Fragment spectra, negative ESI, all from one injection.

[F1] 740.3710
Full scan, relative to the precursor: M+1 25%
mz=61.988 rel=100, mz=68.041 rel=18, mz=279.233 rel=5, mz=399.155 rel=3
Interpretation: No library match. Candidate ion formulas, none certain: C37H60NO10P2- 0.27. Eluted at 782 s. CE 30.

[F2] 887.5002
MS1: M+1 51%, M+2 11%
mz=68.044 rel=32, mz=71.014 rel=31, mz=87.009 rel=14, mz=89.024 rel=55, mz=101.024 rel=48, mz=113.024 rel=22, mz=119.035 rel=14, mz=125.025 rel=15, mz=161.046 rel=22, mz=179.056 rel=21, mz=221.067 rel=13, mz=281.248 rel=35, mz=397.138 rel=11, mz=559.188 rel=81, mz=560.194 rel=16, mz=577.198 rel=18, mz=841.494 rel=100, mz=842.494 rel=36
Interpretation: Ion formula probably C45H75O17-. Eluted at 783 s. CE 30.
Assigned peaks: m/z 841.494 C44H73O15- (CH2O2 lost) | m/z 559.188 C21H35O17- | m/z 397.138 C15H25O12- | m/z 281.248 C18H33O2- | m/z 221.067 C8H13O7- | m/z 179.056 C6H11O6- | m/z 161.046 C6H9O5- | m/z 125.025 C6H5O3- | m/z 119.035 C4H7O4- | m/z 113.024 C5H5O3- | m/z 101.024 C4H5O3- | m/z 89.024 C3H5O3- | m/z 87.009 C3H3O3- | m/z 71.014 C3H3O2-

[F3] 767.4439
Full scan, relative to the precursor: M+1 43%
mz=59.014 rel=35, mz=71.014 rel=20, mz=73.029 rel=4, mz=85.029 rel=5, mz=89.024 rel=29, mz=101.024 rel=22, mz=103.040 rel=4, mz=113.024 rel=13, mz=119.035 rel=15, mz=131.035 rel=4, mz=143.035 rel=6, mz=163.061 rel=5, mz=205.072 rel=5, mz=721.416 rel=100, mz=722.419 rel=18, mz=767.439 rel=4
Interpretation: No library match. Formula: undetermined. Eluted at 791 s. CE 30.

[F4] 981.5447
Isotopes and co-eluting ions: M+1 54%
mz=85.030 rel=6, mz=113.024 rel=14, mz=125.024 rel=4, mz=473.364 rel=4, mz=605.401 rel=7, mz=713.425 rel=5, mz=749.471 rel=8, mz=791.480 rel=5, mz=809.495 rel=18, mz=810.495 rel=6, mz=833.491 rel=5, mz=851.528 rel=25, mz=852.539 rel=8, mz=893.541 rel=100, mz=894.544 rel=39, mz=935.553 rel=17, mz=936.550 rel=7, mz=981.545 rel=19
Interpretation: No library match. Formula: undetermined. Eluted at 786 s. CE 30.

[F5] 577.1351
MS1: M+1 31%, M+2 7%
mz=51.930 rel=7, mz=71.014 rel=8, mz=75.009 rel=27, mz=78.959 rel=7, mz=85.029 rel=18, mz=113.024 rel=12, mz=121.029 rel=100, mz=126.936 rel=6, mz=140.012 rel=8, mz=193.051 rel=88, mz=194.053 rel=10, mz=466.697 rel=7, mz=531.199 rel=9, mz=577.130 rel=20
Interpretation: Ion formula probably C30H25O12-. Eluted at 789 s. CE 30.
Assigned peaks: m/z 577.130 C30H25O12- (precursor) | m/z 193.051 C10H9O4- | m/z 121.029 C7H5O2- | m/z 113.024 C5H5O3- | m/z 85.029 C4H5O2- | m/z 75.009 C2H3O3- | m/z 71.014 C3H3O2-
Chance of each structure for C30H26O12 [M-H]-: 16% CCOC(=O)c1ccc(C(=O)OCCOC(=O)c2ccc(C(=O)OCCOC(=O)c3ccc(C(=O)O)cc3)cc2)cc1 | 84% something else

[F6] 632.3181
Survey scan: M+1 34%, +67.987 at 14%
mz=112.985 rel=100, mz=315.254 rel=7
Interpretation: Ion formula probably C28H52NNaO11P-. This ion alone may not settle the call. Eluted at 786 s. CE 30.
Assigned peaks: m/z 315.254 C18H35O4- | m/z 112.985 C2H2NaO4-

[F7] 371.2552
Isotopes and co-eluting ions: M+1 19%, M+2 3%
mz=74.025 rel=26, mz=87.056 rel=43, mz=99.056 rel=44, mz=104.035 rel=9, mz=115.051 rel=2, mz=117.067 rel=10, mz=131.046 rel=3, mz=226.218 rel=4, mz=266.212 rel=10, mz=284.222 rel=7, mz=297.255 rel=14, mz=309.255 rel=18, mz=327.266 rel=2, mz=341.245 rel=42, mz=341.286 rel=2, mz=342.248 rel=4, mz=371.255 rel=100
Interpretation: Tentatively CCCCCCCCCCCCCC(=O)NCC(=O)NC(CO)C(=O)O or a related isomer (C19H36N2O5, [M-H]-). Eluted at 784 s. CE 30.
Assigned peaks: m/z 371.255 C19H35N2O5- (precursor) | m/z 341.245 C18H33N2O4- (CH2O lost) | m/z 327.266 C18H35N2O3- (CO2 lost) | m/z 309.255 C18H33N2O2- (CH2O3 lost) | m/z 297.255 C17H33N2O2- (C2H2O3 lost) | m/z 284.222 C16H30NO3- (C3H5NO2 lost) | m/z 266.212 C16H28NO2- (C3H7NO3 lost) | m/z 226.218 C14H28NO- (C5H7NO4 lost) | m/z 131.046 C4H7N2O3- | m/z 117.067 C4H9N2O2- | m/z 104.035 C3H6NO3- | m/z 99.056 C4H7N2O- | m/z 87.056 C3H7N2O- | m/z 74.025 C2H4NO2-
Chance of each structure for C19H36N2O5 [M-H]-: 52% CCCCCCCCCCCCCC(=O)NCC(=O)NC(CO)C(=O)O | 4% CC(C)CCCCCCCCCCC(=O)NCC(=O)NC(CO)C(=O)O (in silico) | 44% something else

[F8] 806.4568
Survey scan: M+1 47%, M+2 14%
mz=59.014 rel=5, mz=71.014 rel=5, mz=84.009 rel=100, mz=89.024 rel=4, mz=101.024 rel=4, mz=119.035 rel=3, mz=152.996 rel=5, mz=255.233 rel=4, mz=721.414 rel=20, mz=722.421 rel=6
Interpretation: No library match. Formula: undetermined. Eluted at 790 s. CE 30.

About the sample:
Acquired on: Thermo Scientific Q Exactive Plus
